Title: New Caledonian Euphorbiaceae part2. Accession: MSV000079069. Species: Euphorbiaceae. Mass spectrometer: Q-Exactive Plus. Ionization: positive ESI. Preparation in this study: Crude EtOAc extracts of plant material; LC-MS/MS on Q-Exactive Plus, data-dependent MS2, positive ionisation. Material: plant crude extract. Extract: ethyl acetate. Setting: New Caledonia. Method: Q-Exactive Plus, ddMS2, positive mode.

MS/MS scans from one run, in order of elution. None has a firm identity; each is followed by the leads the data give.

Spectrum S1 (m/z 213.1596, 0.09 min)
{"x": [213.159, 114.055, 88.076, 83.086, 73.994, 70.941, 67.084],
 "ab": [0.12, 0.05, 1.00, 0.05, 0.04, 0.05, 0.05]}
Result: Fragments with one fitting formula: 114.055 C5H8NO2+, 88.076 C4H10NO+, 83.086 C6H11+. No formula scored well. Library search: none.

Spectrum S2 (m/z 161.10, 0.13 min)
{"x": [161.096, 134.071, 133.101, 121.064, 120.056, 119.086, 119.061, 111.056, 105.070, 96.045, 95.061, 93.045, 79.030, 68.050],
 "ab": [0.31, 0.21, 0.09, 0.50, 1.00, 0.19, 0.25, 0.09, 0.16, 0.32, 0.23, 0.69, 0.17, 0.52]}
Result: No formula scored well. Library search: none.

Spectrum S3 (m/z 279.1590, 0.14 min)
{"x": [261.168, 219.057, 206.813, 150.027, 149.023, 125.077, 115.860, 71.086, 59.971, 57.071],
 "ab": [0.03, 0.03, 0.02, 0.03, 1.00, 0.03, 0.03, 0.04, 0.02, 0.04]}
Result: No formula scored well. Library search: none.

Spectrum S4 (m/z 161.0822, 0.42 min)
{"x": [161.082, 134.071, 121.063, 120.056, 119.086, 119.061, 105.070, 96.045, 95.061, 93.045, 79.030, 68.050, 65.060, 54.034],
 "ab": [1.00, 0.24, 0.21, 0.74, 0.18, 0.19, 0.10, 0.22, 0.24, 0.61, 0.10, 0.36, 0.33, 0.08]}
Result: Fragments with one fitting formula: 134.071 C7H8N3+, 120.056 C6H6N3+, 119.086 C9H11+, 119.061 C7H7N2+, 105.070 C8H9+, 96.045 C5H6NO+, 93.045 C5H5N2+, 79.030 C4H3N2+, 54.034 C3H4N+. No formula scored well. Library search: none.

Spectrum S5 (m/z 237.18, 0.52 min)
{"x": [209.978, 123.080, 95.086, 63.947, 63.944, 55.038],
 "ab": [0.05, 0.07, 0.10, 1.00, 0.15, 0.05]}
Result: No formula scored well. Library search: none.

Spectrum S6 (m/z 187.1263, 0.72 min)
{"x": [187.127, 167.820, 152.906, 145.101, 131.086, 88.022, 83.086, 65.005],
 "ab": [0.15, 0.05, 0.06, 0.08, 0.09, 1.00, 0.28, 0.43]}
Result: Fragments with one fitting formula: 83.086 C6H11+. No formula scored well. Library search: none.

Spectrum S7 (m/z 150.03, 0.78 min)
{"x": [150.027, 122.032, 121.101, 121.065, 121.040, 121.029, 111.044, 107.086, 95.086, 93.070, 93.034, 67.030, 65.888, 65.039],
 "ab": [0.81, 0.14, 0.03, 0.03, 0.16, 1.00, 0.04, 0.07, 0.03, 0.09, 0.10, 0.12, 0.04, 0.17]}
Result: Fragments with one fitting formula: 93.034 C6H5O+, 67.030 C3H3N2+. No formula scored well. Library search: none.

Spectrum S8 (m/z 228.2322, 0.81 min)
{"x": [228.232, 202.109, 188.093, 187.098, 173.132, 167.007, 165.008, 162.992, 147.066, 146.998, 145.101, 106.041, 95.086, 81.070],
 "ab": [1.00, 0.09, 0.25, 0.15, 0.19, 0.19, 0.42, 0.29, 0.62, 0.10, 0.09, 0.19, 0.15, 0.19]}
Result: No formula scored well. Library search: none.

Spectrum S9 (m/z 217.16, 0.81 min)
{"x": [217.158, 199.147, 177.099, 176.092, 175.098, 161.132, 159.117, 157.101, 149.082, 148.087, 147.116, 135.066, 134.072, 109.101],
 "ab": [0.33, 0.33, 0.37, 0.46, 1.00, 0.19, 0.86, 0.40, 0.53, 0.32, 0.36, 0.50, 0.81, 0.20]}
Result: Fragments with one fitting formula: 161.132 C12H17+, 159.117 C12H15+, 157.101 C12H13+, 109.101 C8H13+. No formula scored well. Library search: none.

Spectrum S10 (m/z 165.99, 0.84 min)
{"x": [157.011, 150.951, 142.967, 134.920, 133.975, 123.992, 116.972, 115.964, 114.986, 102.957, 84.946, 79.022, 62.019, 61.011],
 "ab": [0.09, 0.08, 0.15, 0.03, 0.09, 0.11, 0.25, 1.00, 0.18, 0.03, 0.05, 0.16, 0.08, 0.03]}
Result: Reads as inorganic or metal-containing ion.

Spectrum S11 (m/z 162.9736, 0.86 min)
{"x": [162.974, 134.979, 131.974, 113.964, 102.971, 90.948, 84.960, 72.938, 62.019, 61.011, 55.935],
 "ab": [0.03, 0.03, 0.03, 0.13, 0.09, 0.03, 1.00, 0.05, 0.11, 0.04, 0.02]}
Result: Reads as inorganic or metal-containing ion.

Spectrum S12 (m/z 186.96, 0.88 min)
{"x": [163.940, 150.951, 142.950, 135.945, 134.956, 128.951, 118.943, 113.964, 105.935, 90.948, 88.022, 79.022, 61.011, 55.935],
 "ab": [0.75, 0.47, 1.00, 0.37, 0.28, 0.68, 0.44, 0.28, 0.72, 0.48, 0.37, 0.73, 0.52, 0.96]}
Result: Reads as inorganic or metal-containing ion.

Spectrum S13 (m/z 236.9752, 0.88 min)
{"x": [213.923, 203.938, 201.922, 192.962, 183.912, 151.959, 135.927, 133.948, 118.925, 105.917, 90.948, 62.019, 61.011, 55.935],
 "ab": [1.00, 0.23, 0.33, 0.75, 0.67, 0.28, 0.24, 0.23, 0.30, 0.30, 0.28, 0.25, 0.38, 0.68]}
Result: Reads as inorganic or metal-containing ion.

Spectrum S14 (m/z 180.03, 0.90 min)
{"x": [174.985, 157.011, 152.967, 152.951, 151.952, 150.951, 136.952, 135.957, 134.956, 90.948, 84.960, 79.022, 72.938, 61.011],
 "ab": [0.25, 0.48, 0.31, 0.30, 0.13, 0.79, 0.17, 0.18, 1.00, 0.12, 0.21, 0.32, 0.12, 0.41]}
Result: Reads as inorganic or metal-containing ion.

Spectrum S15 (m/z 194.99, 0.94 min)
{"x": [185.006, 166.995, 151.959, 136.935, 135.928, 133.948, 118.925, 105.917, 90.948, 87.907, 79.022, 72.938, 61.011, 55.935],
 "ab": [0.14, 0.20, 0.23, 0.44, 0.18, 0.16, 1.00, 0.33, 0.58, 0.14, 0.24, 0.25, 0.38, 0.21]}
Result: Reads as inorganic or metal-containing ion.

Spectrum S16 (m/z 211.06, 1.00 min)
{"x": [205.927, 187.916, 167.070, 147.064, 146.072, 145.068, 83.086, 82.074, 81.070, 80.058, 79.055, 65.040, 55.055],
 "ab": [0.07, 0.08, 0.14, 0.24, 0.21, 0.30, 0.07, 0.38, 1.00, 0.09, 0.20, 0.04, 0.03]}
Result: Fragments with one fitting formula: 146.072 C8H8N3+, 83.086 C6H11+, 81.070 C6H9+, 79.055 C6H7+. No formula scored well. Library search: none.

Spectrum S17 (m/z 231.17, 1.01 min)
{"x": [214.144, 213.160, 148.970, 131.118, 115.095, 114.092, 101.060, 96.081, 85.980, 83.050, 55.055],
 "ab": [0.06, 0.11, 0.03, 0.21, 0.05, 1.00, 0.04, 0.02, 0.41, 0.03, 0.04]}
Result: Fragments with one fitting formula: 131.118 C6H15N2O+, 114.092 C6H12NO+. No formula scored well. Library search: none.

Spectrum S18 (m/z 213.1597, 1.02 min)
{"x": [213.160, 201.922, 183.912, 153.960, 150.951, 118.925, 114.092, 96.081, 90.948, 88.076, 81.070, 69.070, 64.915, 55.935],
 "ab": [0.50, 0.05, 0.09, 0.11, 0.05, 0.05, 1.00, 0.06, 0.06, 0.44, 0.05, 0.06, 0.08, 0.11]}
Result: Fragments with one fitting formula: 114.092 C6H12NO+, 96.081 C6H10N+, 88.076 C4H10NO+, 81.070 C6H9+, 69.070 C5H9+. No formula scored well. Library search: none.

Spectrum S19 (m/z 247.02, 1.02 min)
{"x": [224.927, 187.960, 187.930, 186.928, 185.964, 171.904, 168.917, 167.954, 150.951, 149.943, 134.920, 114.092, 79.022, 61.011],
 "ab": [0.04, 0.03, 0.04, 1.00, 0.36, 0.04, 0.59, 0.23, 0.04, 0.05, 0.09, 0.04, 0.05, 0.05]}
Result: Reads as inorganic or metal-containing ion.

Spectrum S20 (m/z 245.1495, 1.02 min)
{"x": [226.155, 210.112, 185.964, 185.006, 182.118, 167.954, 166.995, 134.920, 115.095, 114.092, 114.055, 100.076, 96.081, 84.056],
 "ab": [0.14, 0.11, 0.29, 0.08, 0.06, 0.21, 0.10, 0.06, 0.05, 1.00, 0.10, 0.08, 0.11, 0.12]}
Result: Fragments with one fitting formula: 114.092 C6H12NO+, 114.055 C5H8NO2+, 100.076 C5H10NO+, 96.081 C6H10N+, 84.056 C3H6N3+. No formula scored well. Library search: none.

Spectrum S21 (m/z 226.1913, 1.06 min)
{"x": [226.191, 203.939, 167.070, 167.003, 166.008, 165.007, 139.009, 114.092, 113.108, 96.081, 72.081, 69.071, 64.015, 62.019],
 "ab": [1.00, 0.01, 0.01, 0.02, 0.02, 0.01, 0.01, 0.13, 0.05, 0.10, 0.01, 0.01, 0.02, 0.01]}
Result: Fragments with one fitting formula: 114.092 C6H12NO+, 113.108 C6H13N2+, 96.081 C6H10N+, 72.081 C4H10N+, 69.071 C5H9+. No formula scored well. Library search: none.

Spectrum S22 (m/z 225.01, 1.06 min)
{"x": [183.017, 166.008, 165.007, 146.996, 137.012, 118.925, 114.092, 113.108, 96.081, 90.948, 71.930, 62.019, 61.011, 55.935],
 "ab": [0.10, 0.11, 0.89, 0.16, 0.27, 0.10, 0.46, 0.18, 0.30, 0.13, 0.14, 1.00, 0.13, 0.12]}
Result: No formula scored well. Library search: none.

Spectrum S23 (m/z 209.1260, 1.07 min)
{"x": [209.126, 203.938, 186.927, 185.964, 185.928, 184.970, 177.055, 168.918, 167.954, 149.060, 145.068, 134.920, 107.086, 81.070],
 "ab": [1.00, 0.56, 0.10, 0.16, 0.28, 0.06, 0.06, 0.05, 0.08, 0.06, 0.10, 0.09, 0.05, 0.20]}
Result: Fragments with one fitting formula: 81.070 C6H9+. No formula scored well. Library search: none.

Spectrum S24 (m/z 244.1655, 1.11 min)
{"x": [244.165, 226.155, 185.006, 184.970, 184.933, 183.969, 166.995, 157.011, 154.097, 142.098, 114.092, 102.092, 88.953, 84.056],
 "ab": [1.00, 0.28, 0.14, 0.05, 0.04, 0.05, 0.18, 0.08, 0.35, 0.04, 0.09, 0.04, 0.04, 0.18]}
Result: Fragments with one fitting formula: 154.097 C7H12N3O+, 142.098 C6H12N3O+, 114.092 C6H12NO+, 102.092 C5H12NO+, 84.056 C3H6N3+. No formula scored well. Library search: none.

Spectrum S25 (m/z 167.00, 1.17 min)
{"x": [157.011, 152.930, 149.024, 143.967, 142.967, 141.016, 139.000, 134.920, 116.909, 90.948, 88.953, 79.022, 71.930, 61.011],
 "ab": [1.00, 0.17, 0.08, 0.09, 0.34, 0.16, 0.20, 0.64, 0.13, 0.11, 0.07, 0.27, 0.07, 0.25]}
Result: No formula scored well. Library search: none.

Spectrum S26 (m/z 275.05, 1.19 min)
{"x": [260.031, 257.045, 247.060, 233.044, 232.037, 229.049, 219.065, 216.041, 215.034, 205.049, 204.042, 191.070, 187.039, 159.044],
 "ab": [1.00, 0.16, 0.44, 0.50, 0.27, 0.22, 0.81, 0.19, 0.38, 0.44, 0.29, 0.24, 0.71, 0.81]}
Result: Likely calcium adduct ion: CaC9H17NO4S+.

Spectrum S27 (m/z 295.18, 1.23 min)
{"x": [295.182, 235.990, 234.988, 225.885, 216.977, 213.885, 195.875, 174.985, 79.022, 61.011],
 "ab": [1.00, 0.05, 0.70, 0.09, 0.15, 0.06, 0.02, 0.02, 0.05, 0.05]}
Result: Reads as inorganic or metal-containing ion.

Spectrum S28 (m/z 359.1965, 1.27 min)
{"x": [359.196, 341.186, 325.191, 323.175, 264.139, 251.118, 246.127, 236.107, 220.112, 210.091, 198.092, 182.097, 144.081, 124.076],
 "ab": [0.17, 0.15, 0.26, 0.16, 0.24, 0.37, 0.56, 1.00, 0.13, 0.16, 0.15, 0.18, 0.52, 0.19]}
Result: Fragments with one fitting formula: 144.081 C10H10N+, 124.076 C7H10NO+. No formula scored well. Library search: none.

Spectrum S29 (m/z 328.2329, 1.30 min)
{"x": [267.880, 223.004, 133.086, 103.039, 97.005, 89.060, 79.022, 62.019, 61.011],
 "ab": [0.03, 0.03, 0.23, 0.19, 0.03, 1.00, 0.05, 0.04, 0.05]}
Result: Fragments with one fitting formula: 103.039 C4H7O3+, 89.060 C4H9O2+. Possible markers: 89.060 (polyethylene glycol unit). No formula scored well. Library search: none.
